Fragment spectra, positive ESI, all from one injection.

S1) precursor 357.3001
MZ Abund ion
339.290 673 C21H39O3+ (loss of H2O)
265.252 759 C18H33O+ (loss of C3H8O3)
247.242 791 C18H31+
135.117 788 C10H15+
121.101 866 C9H13+
95.086 999 C7H11+
83.086 732 C6H11+
81.070 994 C6H9+
69.070 957 C5H9+
67.054 823 C5H7+
Interpretation: Tentatively the lipid MG 18:1 (C21H40O4, [M+H]+). RT = 6 s

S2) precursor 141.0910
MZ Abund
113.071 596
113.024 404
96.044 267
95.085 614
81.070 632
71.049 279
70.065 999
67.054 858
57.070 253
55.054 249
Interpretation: Precursor loses CH2O2 to 95.085, C2H4O2 to 81.070. Low-mass fragments fit 113.071 C5H9N2O+, 96.044 C5H6NO+, 95.085 C7H11+, 81.070 C6H9+, 71.049 C4H7O+, 70.065 C4H8N+, 67.054 C5H7+, 57.070 C4H9+, 55.054 C4H7+. Commonly read as 70.065 (proline immonium), though other structures fit. RT = 9 s

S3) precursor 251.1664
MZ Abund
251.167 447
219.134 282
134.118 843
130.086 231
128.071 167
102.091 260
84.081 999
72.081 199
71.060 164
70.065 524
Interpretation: Not annotated. RT = 23 s

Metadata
Source: Mus musculus
MS platform: Q Exactive
Setting: jejunum
Treatment: Trypanosoma cruzi infection
Method: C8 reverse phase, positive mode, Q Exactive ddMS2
Material: small intestine tissue
Health: Chagas disease
Time: 89 days post infection
Distance from anus: 35 cm
Data set: Mice GIMap Small-Intestine Positive
MassIVE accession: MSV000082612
